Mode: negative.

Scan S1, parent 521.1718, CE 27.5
59.0138 37
71.0138 22
72.9931 29
73.0294 19
75.0087 288 C2H3O3-
81.0345 24
85.0295 14
87.0088 38
99.0088 25
113.0246 11
131.0351 10
135.0450 15
143.0347 67 C6H7O4-
161.0455 37
179.0559 999 C6H11O6-
180.0600 16
191.0560 41 C7H11O6-
193.0595 10
209.0656 15
341.1061 10
Annotation: Best ion formula, uncertain: C18H33O17-.

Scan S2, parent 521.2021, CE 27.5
59.0137 326 C2H3O2-
61.9881 26
69.0344 27 C4H5O-
71.0138 100 C3H3O2-
73.0293 24 C3H5O2-
81.0344 100 C5H5O-
83.0501 132 C5H7O-
85.0294 39 C4H5O2-
89.0244 85 C3H5O3-
93.0346 31 C6H5O-
95.0502 293 C6H7O-
101.0243 50 C4H5O3-
107.0501 14
109.0658 135 C7H9O-
113.0244 33 C5H5O3-
119.0346 27 C4H7O4-
119.0501 81 C8H7O-
121.0656 13
123.0453 42 C7H7O2-
133.0655 15
135.0813 116 C9H11O-
137.0606 14
141.0561 43 C7H9O3-
159.0811 47 C11H11O-
161.0604 28 C10H9O2-
163.0613 15
175.0761 46 C11H11O2-
177.0919 599 C11H13O2-
178.0947 20
179.0710 45 C10H11O3-
195.1026 36 C11H15O3-
221.0814 168
239.0929 15
281.1031 31 C14H17O6-
299.1124 22
521.2020 999 C26H33O11- precursor
Annotation: Best ion formula, uncertain: C26H33O11-.

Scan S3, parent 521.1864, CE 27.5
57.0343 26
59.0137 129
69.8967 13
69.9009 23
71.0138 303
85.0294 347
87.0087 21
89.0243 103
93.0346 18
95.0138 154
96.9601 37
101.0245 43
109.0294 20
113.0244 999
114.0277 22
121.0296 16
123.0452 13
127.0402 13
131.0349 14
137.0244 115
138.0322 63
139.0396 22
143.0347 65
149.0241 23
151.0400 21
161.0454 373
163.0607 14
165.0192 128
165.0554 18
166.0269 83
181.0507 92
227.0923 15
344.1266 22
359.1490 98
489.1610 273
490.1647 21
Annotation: Mass differences fit CH4O to 489.1610. Low-mass fragments fit 137.0244 C7H5O3-, 113.0244 C5H5O3-, 95.0138 C5H3O2-, 89.0243 C3H5O3-, 85.0294 C4H5O2-, 71.0138 C3H3O2-, 59.0137 C2H3O2-. Often a marker: 113.0244 (hexuronic acid or hexose fragment); isomers are possible. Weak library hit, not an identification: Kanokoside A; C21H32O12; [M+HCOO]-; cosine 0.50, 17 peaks. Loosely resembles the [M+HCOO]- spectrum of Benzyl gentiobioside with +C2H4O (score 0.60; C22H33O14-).

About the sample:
Source given for the study: Osmanthus fragrans
Instrument: Q Exactive
Title: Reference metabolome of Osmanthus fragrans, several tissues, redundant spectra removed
